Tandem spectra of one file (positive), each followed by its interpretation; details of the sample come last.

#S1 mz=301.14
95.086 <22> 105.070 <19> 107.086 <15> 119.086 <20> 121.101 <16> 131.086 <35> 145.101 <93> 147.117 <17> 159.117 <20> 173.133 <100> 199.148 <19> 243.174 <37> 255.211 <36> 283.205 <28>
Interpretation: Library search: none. No confident formula. Small ions: 173.133 C13H17+, 159.117 C12H15+, 147.117 C11H15+, 145.101 C11H13+, 131.086 C10H11+, 119.086 C9H11+, 107.086 C8H11+, 105.070 C8H9+, 95.086 C7H11+. RT = 361 s

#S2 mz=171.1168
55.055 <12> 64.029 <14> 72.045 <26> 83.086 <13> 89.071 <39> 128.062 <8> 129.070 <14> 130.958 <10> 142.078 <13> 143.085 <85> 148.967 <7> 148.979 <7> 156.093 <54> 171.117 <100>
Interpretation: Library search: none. No confident formula. Small ions: 143.085 C11H11+, 129.070 C10H9+, 83.086 C6H11+. RT = 350 s

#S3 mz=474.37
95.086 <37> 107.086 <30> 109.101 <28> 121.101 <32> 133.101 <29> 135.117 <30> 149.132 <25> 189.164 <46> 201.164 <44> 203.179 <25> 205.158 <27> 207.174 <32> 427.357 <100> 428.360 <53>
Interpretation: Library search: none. No confident formula. Small ions: 149.132 C11H17+, 135.117 C10H15+, 109.101 C8H13+, 107.086 C8H11+, 95.086 C7H11+. RT = 356 s

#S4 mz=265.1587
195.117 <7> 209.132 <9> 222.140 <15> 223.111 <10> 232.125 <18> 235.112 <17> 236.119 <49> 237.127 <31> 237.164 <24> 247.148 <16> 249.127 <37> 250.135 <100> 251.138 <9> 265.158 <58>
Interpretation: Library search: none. No confident formula. RT = 372 s

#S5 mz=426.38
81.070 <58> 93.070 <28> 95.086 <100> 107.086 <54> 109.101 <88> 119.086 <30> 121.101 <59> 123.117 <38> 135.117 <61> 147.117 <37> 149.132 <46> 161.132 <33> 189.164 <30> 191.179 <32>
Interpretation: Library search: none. No confident formula. Small ions: 161.132 C12H17+, 149.132 C11H17+, 147.117 C11H15+, 135.117 C10H15+, 123.117 C9H15+, 119.086 C9H11+, 109.101 C8H13+, 107.086 C8H11+, 95.086 C7H11+, 93.070 C7H9+, 81.070 C6H9+. RT = 356 s

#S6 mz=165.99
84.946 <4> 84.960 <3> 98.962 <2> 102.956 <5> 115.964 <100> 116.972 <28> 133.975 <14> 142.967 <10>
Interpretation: Reads as inorganic or metal-containing ion. RT = 355 s

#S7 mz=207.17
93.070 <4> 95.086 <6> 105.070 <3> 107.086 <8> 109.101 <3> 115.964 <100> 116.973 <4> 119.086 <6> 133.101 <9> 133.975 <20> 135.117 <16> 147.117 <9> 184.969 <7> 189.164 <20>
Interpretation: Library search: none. No confident formula. RT = 350 s

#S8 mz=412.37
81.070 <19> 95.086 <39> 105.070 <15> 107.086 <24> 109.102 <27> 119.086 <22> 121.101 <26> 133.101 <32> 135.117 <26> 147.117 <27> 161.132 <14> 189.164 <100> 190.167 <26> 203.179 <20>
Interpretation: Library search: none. No confident formula. Small ions: 161.132 C12H17+, 147.117 C11H15+, 135.117 C10H15+, 119.086 C9H11+, 109.102 C8H13+, 107.086 C8H11+, 105.070 C8H9+, 95.086 C7H11+, 81.070 C6H9+. RT = 372 s

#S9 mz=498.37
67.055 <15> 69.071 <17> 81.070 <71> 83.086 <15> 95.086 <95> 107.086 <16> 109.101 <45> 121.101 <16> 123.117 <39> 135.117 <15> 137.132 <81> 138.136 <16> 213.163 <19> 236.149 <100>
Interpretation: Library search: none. No confident formula. Small ions: 137.132 C10H17+, 135.117 C10H15+, 123.117 C9H15+, 109.101 C8H13+, 107.086 C8H11+, 95.086 C7H11+, 83.086 C6H11+, 81.070 C6H9+, 69.071 C5H9+, 67.055 C5H7+. RT = 363 s

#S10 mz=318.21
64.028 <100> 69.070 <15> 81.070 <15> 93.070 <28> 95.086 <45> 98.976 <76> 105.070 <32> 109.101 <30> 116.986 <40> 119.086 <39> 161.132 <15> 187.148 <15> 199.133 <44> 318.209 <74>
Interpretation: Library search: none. No confident formula. Small ions: 109.101 C8H13+, 105.070 C8H9+, 95.086 C7H11+, 93.070 C7H9+, 81.070 C6H9+, 69.070 C5H9+. RT = 363 s

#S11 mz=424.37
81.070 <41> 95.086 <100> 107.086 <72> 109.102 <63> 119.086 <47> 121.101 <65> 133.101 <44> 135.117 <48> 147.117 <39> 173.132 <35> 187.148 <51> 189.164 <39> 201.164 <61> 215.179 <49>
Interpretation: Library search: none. No confident formula. Small ions: 173.132 C13H17+, 147.117 C11H15+, 135.117 C10H15+, 119.086 C9H11+, 109.102 C8H13+, 107.086 C8H11+, 95.086 C7H11+, 81.070 C6H9+. RT = 364 s

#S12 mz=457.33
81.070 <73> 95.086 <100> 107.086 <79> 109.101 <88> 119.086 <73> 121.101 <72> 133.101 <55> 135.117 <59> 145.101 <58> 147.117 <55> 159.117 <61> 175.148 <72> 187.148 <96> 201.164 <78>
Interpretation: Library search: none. No confident formula. Small ions: 159.117 C12H15+, 147.117 C11H15+, 145.101 C11H13+, 135.117 C10H15+, 119.086 C9H11+, 109.101 C8H13+, 107.086 C8H11+, 95.086 C7H11+, 81.070 C6H9+. RT = 352 s

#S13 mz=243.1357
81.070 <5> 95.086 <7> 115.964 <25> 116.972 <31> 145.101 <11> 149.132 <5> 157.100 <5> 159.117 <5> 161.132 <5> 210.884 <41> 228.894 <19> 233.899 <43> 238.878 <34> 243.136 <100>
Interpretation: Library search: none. No confident formula. Small ions: 161.132 C12H17+, 159.117 C12H15+, 145.101 C11H13+, 95.086 C7H11+, 81.070 C6H9+. RT = 368 s

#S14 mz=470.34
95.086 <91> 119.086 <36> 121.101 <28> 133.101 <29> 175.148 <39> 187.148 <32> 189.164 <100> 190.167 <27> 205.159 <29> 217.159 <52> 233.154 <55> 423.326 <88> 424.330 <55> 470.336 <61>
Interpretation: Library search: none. No confident formula. Small ions: 119.086 C9H11+, 95.086 C7H11+. RT = 368 s

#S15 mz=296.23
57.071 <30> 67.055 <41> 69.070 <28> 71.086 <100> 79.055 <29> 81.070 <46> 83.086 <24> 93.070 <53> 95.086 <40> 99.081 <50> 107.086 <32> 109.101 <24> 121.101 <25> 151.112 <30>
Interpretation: The ion is C18H31O3+. The selected precursor is its M+1 isotope peak. RT = 352 s

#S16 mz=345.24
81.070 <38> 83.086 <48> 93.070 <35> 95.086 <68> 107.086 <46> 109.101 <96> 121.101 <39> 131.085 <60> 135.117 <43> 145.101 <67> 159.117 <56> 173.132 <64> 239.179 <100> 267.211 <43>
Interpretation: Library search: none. No confident formula. Small ions: 135.117 C10H15+, 131.085 C10H11+, 109.101 C8H13+, 107.086 C8H11+, 95.086 C7H11+, 93.070 C7H9+, 83.086 C6H11+, 81.070 C6H9+. RT = 373 s

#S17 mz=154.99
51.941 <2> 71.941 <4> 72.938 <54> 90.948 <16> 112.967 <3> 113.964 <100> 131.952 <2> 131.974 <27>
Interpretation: Reads as inorganic or metal-containing ion. RT = 373 s

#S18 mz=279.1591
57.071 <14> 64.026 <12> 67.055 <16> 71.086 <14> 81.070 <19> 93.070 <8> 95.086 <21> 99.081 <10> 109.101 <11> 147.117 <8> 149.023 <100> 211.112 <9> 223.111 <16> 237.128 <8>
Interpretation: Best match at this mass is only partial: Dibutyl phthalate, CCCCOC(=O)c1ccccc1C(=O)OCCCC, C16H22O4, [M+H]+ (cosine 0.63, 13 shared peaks). No confident formula. Small ions: 147.117 C11H15+, 109.101 C8H13+, 99.081 C6H11O+, 95.086 C7H11+, 93.070 C7H9+, 81.070 C6H9+, 71.086 C5H11+, 67.055 C5H7+. RT = 366 s

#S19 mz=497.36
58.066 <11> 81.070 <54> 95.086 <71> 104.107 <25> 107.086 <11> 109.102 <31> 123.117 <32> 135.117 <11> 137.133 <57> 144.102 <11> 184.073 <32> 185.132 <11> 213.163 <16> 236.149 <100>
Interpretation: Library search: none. No confident formula. Small ions: 144.102 C7H14NO2+, 137.133 C10H17+, 135.117 C10H15+, 123.117 C9H15+, 109.102 C8H13+, 107.086 C8H11+, 104.107 C5H14NO+, 95.086 C7H11+, 81.070 C6H9+. Often a marker: 104.107 (choline); isomers are possible. RT = 362 s

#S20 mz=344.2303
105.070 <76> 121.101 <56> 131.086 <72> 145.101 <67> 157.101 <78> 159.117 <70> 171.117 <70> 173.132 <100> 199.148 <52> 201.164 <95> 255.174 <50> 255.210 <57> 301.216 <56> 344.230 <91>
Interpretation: Tentative composition C22H31O3+. The selected precursor is its M+1 isotope peak. RT = 367 s

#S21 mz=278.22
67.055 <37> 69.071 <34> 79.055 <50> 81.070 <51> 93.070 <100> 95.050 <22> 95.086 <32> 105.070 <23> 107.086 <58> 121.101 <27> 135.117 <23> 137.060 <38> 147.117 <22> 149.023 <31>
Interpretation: Tentative composition C18H29O2+. The selected precursor is its M+1 isotope peak. RT = 363 s

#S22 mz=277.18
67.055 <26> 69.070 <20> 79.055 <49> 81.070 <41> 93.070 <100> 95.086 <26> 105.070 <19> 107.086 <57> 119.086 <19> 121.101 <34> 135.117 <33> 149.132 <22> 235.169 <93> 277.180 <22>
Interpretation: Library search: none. No confident formula. Small ions: 149.132 C11H17+, 135.117 C10H15+, 119.086 C9H11+, 107.086 C8H11+, 105.070 C8H9+, 95.086 C7H11+, 93.070 C7H9+, 81.070 C6H9+, 79.055 C6H7+, 69.070 C5H9+, 67.055 C5H7+. RT = 352 s

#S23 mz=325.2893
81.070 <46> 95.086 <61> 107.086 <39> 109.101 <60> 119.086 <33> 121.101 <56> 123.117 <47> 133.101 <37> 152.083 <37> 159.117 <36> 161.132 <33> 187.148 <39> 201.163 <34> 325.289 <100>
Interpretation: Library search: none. No confident formula. Small ions: 159.117 C12H15+, 123.117 C9H15+, 119.086 C9H11+, 109.101 C8H13+, 107.086 C8H11+, 95.086 C7H11+, 81.070 C6H9+. RT = 373 s

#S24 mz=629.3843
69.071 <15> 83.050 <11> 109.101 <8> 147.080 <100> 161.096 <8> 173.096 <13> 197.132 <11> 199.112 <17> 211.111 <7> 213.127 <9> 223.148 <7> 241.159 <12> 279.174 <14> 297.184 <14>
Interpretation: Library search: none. No confident formula. Small ions: 161.096 C11H13O+, 109.101 C8H13+, 83.050 C5H7O+, 69.071 C5H9+. RT = 363 s

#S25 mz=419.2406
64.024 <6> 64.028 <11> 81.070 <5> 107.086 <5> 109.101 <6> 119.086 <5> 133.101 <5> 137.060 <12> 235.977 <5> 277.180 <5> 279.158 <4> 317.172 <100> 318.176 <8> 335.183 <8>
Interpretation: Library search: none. No confident formula. Small ions: 109.101 C8H13+, 81.070 C6H9+. RT = 363 s

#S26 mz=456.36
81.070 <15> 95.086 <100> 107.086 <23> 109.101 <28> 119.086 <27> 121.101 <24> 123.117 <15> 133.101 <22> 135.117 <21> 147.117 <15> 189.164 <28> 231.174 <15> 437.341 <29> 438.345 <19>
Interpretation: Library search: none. No confident formula. Small ions: 135.117 C10H15+, 123.117 C9H15+, 119.086 C9H11+, 109.101 C8H13+, 107.086 C8H11+, 95.086 C7H11+, 81.070 C6H9+. RT = 369 s

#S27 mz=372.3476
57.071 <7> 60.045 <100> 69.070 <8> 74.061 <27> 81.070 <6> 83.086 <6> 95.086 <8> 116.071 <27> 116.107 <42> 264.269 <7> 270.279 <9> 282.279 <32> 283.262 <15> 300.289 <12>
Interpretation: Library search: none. No confident formula. Small ions: 116.107 C6H14NO+, 116.071 C5H10NO2+, 95.086 C7H11+, 83.086 C6H11+, 81.070 C6H9+, 74.061 C3H8NO+, 69.070 C5H9+. RT = 361 s

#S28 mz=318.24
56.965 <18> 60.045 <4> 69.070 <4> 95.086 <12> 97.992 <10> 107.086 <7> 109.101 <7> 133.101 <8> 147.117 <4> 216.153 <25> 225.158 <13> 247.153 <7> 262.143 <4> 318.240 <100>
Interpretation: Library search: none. No confident formula. Small ions: 109.101 C8H13+, 107.086 C8H11+, 95.086 C7H11+, 69.070 C5H9+. RT = 352 s

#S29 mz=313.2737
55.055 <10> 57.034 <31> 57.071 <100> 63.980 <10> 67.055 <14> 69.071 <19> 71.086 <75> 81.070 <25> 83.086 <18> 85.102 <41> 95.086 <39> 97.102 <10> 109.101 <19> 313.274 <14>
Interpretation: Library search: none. No confident formula. Small ions: 109.101 C8H13+, 97.102 C7H13+, 95.086 C7H11+, 85.102 C6H13+, 83.086 C6H11+, 81.070 C6H9+, 71.086 C5H11+, 69.071 C5H9+, 67.055 C5H7+. RT = 357 s

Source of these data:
Organism or sample type: Euphorbiaceae
Acquired on: Q-Exactive Plus
Preparation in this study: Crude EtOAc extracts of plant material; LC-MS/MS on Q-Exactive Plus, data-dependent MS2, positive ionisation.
Extract: ethyl acetate
Method: Q-Exactive Plus, ddMS2, positive mode
Setting: New Caledonia
Material: plant crude extract
Data set: New Caledonian Euphorbiaceae part2
